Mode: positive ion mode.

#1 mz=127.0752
81.0827 <71>
85.0277 <74> [C4H5O2+]
99.0793 <150> [C6H11O+]
106.9422 <72>
109.0270 <96>
109.0642 <120> [C7H9O+]
127.0755 <999> [C7H11O2+ precursor]
Interpretation: Ion C7H11O2+, likely [M+H]+ of C7H10O2; structure open. (p = 0.77). It comes off at 48 s.

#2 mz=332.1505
105.0321 <53>
106.0400 <31>
116.0708 <31>
137.0621 <46>
144.0896 <30>
149.0594 <999> [C9H9O2+ (*CCOC(=O)c1ccccc1)]
149.1012 <36>
150.0674 <182> [C9H10O2+•]
225.1200 <31>
295.9912 <30>
Interpretation: Likely Diethylene glycol dibenzoate, O=C(OCCOCCOC(=O)c1ccccc1)c1ccccc1 (C18H18O5, [M+NH4]+). This scan alone may not settle the call. (p = 0.72). It comes off at 50 s.
Chance of each structure for C18H18O5 [M+NH4]+: 0.72 Diethylene glycol dibenzoate, O=C(OCCOCCOC(=O)c1ccccc1)c1ccccc1 | 0.28 none of these

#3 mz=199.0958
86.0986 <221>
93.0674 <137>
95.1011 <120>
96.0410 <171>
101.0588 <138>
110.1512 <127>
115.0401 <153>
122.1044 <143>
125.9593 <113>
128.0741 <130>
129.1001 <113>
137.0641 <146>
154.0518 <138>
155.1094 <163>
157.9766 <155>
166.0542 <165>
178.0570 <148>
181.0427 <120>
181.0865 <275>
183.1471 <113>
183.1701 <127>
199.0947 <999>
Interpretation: Ion formula probably C10H15O4+. Some main peaks are unassigned, so the spectrum may be mixed. It comes off at 51 s.

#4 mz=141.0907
82.0264 <167>
83.0211 <45>
85.9616 <162>
95.0504 <100>
95.0858 <102> [C7H11+]
96.0848 <113>
97.0645 <999> [C6H9O+]
97.0878 <161>
99.0780 <115>
100.0847 <97>
123.0457 <72>
125.0995 <90>
127.0423 <94>
141.0921 <993> [C8H13O2+ precursor]
Interpretation: Ion C8H13O2+, likely [M+H]+ of C8H12O2; structure open. (p = 0.72). It comes off at 54 s.
Chance of each structure for C8H12O2 [M+H]+: 0.12 2,3,5,6,7,8-hexahydro-1,4-benzodioxine, C1CCC2=C(C1)OCCO2 | 0.10 1-methyl-8-oxabicyclo[3.2.1]oct-6-en-3-ol, CC12C=CC(CC(O)C1)O2 | 0.04 1,2-bis(ethenoxy)but-2-ene, C=COCC(=CC)OC=C | 0.74 none of these

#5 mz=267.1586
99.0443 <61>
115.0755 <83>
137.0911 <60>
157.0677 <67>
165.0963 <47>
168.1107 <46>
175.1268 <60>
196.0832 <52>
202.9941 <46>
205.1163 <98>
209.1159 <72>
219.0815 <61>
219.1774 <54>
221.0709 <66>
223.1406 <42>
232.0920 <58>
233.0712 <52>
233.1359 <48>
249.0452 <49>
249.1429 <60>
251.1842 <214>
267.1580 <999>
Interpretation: Ion formula probably C15H23O4+. It comes off at 54 s.

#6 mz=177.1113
93.0687 <61> [C7H9+]
95.0863 <63> [C7H11+]
97.0639 <626> [C6H9O+]
97.9701 <113>
99.0521 <64>
101.0612 <67>
113.9710 <58>
116.1139 <34>
117.0923 <75>
119.0488 <61>
124.0837 <49>
132.9463 <52>
141.0912 <999> [C8H13O2+]
141.1545 <59>
141.9560 <58>
141.9758 <51>
142.0958 <155>
148.9766 <53>
159.0734 <55>
159.1006 <280> [C8H15O3+]
159.9703 <209>
160.9695 <44>
Interpretation: Ion C8H17O4+, likely [M+H]+ of C8H16O4; structure open. This scan alone may not settle the call. (p = 0.81). It comes off at 55 s.

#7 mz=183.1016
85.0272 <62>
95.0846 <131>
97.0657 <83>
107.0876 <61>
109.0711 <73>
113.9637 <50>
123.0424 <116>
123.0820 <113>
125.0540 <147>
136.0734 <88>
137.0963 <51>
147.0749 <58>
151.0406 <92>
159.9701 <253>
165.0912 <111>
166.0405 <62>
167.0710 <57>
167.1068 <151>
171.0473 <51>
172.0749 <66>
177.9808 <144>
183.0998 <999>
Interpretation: Mass differences fit H2O to 165.0912, CH2O2 to 137.0963. Low-mass fragments fit 97.0657 C6H9O+. It comes off at 58 s.

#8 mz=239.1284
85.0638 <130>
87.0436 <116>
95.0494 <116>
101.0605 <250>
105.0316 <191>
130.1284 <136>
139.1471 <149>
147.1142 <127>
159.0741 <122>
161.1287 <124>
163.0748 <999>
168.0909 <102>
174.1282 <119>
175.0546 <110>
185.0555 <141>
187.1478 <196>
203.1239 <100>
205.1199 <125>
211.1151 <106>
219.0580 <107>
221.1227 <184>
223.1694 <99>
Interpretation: Ion formula probably C13H19O4+. It comes off at 59 s.

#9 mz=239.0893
95.0452 <60>
97.1022 <88> [C7H13+]
105.0336 <180> [C7H5O+]
125.0930 <84> [C6H14NaO+]
131.0685 <61>
137.0580 <60> [C6H10NaO2+]
139.1134 <99>
152.0714 <67>
154.0436 <87>
163.0757 <626> [C10H11O2+]
165.0882 <70> [C8H14NaO2+]
167.0465 <66>
169.1040 <86>
174.0006 <76>
175.1514 <83>
179.1424 <60>
185.0765 <77>
187.1541 <71>
195.1000 <66> [C9H16NaO3+]
211.0281 <54>
221.1108 <121>
239.0895 <999> [C10H16NaO5+ precursor]
Interpretation: Ion formula probably C10H16NaO5+. Another ion of the same compound would help confirm this. (p = 0.72). It comes off at 60 s.

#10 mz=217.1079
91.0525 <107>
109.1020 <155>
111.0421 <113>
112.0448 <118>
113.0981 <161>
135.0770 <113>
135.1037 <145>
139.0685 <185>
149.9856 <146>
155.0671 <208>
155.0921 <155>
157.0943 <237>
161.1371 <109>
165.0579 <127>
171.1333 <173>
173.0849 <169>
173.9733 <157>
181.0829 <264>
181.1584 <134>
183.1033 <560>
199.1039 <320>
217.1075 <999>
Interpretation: Ion formula probably C10H17O5+. This spectrum alone may not be enough to confirm it. It comes off at 61 s.

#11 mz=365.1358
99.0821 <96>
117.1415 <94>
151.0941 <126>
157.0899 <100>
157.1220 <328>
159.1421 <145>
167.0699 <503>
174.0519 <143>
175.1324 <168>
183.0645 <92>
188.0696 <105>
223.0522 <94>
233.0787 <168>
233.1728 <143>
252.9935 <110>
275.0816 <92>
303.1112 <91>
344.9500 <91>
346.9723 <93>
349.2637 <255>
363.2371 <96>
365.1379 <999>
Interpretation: The ion is C20H22NaO5+. Another ion of the same compound would help confirm this. It comes off at 62 s.

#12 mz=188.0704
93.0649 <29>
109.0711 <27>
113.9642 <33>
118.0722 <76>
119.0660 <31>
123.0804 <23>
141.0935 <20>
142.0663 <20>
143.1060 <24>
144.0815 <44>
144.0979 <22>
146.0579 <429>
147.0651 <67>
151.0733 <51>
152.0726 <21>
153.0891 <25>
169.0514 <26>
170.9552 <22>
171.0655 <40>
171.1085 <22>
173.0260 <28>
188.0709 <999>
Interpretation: The ion is C11H10NO2+. It comes off at 66 s.

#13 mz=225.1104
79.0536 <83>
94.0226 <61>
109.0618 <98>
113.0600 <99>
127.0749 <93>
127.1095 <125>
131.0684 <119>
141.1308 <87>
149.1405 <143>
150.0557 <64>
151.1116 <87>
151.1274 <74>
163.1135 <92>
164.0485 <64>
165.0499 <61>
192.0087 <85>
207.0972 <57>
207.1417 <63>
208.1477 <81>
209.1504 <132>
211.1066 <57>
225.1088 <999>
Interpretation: The ion at 113.0600 would be the monomer if this is a proton-bound dimer. Mass differences fit C6H10O4 to 79.0536. Low-mass fragments fit 149.1405 C5H17N4O+. It comes off at 71 s.

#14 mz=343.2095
105.0332 <104> [C7H5O+]
163.0745 <163> [C10H11O2+]
183.0995 <999> [C8H16NaO3+]
184.1045 <87>
Interpretation: The ion is C16H32NaO6+. This scan alone may not settle the call. (p = 0.94). It comes off at 72 s.

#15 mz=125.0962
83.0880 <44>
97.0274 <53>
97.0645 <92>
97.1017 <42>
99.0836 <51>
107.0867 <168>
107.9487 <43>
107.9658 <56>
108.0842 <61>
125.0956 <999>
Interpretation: The ion is C8H13O+. This scan alone may not settle the call. It comes off at 72 s.

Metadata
Study organism: Homo sapiens
Instrument: maXis
Study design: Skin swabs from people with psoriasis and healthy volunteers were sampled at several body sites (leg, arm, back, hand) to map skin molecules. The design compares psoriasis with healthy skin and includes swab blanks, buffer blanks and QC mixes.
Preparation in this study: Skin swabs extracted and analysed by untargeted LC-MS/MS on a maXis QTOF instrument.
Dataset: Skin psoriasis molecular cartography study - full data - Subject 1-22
Keywords: Skin, Psoriasis
